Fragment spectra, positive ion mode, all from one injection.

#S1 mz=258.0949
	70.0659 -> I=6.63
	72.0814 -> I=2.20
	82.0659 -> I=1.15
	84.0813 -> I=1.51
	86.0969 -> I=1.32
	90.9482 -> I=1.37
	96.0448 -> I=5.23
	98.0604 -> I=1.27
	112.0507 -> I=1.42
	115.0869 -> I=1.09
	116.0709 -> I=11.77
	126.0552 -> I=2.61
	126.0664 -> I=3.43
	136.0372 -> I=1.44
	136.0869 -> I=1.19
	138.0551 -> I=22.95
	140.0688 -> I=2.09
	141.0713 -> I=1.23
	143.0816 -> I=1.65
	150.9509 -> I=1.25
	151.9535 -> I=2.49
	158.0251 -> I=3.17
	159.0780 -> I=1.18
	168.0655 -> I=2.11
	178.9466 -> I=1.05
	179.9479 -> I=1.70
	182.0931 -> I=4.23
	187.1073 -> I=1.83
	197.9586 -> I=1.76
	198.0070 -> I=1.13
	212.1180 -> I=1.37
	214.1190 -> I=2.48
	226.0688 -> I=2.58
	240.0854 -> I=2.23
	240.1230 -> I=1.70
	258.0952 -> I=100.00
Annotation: [M+Na]+ of C9H17NO6, probably Methyl 2-acetamido-2-deoxy-glucopyranoside, COC1OC(CO)C(O)C(O)C1NC(C)=O. A better scan would help confirm this. It comes off at 108 s.
Peaks:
m/z 258.0952 C9H17NNaO6+ precursor
m/z 240.0854 C9H15NNaO5+ loss of H2O
m/z 226.0688 C8H13NNaO5+ loss of CH4O
m/z 168.0655 C8H10NO3+ loss of CH7NaO3
m/z 140.0688 C5H11NNaO2+ loss of C4H6O4
m/z 138.0551 C7H8NO2+ loss of C2H9NaO4
m/z 136.0372 C5H7NNaO2+ loss of C4H10O4
m/z 126.0552 C6H8NO2+ loss of C3H9NaO4
m/z 116.0709 C5H10NO2+ loss of C4H7NaO4
m/z 98.0604 C5H8NO+ loss of C4H9NaO5
m/z 96.0448 C5H6NO+ loss of C4H11NaO5
m/z 86.0969 C5H12N+ loss of C4H5NaO6
m/z 84.0813 C5H10N+ loss of C4H7NaO6
m/z 82.0659 C5H8N+ loss of C4H9NaO6
m/z 72.0814 C4H10N+ loss of C5H7NaO6
m/z 70.0659 C4H8N+ loss of C5H9NaO6
Candidates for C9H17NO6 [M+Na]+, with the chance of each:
Methyl 2-acetamido-2-deoxy-glucopyranoside, COC1OC(CO)C(O)C(O)C1NC(C)=O (0.75)
something else (0.25)

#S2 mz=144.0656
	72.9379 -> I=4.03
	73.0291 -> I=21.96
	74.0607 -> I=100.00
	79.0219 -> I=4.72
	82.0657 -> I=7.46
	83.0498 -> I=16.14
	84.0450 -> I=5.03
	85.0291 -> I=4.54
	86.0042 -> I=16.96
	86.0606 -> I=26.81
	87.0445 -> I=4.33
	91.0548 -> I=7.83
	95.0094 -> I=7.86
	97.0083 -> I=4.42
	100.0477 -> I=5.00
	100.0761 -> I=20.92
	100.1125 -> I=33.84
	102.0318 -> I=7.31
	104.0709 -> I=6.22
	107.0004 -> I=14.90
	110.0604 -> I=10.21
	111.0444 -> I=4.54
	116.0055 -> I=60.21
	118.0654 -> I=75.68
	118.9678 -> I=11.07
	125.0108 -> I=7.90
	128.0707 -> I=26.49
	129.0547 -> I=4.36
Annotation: The ion is C6H10NO3+. A better scan would help confirm this. It comes off at 108 s.

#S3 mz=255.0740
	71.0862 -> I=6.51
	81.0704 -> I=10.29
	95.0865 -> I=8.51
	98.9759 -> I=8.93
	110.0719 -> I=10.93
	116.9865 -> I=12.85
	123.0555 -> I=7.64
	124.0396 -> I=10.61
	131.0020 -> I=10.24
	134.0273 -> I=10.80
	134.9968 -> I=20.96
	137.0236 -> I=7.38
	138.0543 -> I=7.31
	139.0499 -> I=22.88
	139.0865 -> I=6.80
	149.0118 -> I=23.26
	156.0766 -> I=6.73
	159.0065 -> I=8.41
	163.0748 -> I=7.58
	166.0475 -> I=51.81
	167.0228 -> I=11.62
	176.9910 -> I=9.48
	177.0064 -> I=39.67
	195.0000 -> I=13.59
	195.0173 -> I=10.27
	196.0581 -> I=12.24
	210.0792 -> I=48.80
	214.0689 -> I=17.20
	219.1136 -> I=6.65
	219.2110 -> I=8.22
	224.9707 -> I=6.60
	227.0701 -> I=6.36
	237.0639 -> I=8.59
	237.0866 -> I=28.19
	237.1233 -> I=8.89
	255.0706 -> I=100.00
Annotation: Neutral losses: H2O to 237.0639. Small ions: 156.0766 C6H10N3O2+, 139.0499 C6H7N2O2+, 124.0396 C6H6NO2+, 123.0555 C6H7N2O+, 110.0719 C5H8N3+, 81.0704 C6H9+. Often a marker: 110.0719 (histidine immonium); isomers are possible. It comes off at 109 s.

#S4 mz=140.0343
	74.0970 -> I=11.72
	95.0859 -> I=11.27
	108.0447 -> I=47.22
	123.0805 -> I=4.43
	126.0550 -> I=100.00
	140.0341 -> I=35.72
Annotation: Tentative composition C6H6NO3+. Some main peaks are unassigned, so the spectrum may be mixed. It comes off at 111 s.

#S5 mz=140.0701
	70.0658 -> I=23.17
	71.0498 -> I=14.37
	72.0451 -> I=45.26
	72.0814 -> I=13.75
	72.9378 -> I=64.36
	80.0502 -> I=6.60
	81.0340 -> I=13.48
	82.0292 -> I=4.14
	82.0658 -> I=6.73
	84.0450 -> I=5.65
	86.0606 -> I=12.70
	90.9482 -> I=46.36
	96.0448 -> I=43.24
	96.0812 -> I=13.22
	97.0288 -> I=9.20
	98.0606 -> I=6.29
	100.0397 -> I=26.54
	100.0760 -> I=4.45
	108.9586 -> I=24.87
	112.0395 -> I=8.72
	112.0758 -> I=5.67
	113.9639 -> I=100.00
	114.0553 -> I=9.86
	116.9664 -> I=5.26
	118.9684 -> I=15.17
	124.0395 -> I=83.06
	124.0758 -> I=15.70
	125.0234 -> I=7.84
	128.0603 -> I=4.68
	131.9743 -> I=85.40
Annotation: Tentative composition C7H10NO2+. Some main peaks are unassigned, so the spectrum may be mixed. It comes off at 114 s.

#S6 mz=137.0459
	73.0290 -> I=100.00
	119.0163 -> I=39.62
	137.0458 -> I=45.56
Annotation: The ion is C5H5N4O+. A better scan would help confirm this. Some main peaks are unassigned, so the spectrum may be mixed. It comes off at 115 s.

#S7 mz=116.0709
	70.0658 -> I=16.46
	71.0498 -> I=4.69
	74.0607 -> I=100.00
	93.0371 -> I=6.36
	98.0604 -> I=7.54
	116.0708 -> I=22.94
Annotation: [M+H]+ of C5H9NO2, probably Proline, O=C(O)C1CCCN1. A better scan would help confirm this. It comes off at 117 s.
Peaks:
m/z 116.0708 C5H10NO2+ precursor
m/z 98.0604 C5H8NO+ loss of H2O
m/z 74.0607 C3H8NO+ loss of C2H2O
m/z 71.0498 C4H7O+ loss of CH3NO
m/z 70.0658 C4H8N+ pyrrolinium (proline/pyrrolidine immonium)
Candidates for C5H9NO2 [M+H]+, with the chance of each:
Proline, O=C(O)C1CCCN1 (0.75)
something else (0.25)

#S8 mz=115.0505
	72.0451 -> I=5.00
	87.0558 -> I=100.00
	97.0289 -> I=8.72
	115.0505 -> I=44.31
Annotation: C4H7N2O2+; most likely C4H6N2O2 as [M+H]+. No structure assigned. It comes off at 117 s.
Peaks:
m/z 115.0505 C4H7N2O2+ precursor
m/z 87.0558 C3H7N2O+ loss of CO
m/z 72.0451 C3H6NO+ loss of HNCO

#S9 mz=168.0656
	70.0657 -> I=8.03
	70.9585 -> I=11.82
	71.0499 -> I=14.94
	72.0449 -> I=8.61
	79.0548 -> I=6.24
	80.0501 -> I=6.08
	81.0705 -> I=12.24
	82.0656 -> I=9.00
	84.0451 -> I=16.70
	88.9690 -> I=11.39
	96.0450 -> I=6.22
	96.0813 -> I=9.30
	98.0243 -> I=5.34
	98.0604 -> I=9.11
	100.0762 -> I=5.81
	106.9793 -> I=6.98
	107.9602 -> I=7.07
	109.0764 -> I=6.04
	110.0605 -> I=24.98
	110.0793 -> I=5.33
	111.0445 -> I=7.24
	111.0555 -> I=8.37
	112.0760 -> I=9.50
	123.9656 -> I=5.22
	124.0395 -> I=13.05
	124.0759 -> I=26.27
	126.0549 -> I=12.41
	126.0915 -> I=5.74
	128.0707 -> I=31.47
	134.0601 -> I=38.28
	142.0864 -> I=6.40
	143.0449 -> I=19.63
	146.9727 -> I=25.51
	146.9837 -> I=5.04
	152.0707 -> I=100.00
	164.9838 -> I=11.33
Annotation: The ion is C8H10NO3+. It comes off at 119 s.

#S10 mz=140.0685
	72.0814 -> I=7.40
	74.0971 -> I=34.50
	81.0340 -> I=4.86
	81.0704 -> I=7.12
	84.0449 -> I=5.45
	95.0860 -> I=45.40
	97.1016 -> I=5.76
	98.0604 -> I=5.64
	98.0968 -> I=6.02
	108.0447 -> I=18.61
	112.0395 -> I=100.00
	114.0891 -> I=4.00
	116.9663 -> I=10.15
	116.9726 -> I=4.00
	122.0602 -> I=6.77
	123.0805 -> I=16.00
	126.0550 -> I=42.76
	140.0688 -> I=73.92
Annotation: Small ions: 98.0604 C5H8NO+, 84.0449 C4H6NO+. It comes off at 120 s.

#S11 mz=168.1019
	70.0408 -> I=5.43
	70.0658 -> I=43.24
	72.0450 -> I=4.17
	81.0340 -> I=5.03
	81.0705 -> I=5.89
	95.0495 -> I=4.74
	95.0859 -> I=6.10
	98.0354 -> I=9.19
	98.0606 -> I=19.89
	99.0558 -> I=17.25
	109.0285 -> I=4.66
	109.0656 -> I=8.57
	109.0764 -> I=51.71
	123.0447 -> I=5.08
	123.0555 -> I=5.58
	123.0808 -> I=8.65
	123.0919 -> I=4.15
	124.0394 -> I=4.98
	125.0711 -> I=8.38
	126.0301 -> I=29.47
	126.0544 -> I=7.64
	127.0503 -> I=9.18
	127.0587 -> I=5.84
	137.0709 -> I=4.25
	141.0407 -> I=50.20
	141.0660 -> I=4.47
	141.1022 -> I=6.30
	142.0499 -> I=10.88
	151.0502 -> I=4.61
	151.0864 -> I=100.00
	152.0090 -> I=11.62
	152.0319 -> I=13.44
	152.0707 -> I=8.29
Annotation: The ion is C9H14NO2+. Some main peaks are unassigned, so the spectrum may be mixed. It comes off at 121 s.

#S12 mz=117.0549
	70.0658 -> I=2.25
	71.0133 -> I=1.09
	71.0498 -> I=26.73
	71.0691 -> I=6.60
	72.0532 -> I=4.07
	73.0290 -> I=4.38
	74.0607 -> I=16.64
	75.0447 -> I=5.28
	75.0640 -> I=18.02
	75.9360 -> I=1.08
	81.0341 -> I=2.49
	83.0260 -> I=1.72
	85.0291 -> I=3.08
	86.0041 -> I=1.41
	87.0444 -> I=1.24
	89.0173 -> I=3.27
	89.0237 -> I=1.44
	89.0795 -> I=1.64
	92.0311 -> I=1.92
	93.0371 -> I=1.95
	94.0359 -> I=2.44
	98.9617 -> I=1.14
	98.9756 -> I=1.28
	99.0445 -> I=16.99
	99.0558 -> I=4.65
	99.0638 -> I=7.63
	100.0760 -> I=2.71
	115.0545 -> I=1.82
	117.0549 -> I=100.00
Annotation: C5H9O3+; most likely C5H8O3 as [M+H]+. No structure assigned. It comes off at 122 s.

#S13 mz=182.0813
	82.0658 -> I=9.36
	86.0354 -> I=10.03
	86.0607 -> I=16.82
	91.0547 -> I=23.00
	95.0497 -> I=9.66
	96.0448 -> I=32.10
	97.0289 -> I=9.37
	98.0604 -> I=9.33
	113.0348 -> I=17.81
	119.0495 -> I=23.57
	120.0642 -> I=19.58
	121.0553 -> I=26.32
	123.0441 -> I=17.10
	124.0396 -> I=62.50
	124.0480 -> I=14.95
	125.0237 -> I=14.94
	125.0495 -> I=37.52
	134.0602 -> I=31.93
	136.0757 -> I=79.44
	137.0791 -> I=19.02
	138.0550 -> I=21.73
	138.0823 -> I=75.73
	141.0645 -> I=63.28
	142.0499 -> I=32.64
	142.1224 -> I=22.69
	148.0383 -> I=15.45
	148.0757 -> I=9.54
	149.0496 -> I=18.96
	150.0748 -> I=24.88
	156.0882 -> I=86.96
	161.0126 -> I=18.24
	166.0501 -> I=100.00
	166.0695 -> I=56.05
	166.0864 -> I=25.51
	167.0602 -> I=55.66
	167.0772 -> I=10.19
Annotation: C9H12NO3+; most likely C9H11NO3 as [M+H]+. No structure assigned. Some main peaks are unassigned, so the spectrum may be mixed. It comes off at 122 s.

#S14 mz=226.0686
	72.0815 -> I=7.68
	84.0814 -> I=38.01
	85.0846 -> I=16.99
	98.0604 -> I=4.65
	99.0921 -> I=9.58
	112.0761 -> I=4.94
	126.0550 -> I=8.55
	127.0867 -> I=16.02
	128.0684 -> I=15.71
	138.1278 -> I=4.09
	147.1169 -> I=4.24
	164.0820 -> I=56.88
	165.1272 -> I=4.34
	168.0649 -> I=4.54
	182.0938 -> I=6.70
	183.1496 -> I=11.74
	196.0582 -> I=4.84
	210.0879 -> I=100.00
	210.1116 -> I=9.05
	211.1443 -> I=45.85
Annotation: The ion is C8H13NNaO5+. Another ion of the same compound would help confirm this. Some main peaks are unassigned, so the spectrum may be mixed. It comes off at 123 s.

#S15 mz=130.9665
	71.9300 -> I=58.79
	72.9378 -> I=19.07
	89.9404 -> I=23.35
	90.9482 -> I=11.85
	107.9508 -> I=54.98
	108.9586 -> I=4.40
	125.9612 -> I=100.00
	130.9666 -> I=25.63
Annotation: Likely inorganic or metal-containing ion. It comes off at 124 s.

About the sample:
Organism: Streptomyces scabies
Instrument: Q Exactive
Extract: methanol
Medium: MYM
Genotype: wild type
Title: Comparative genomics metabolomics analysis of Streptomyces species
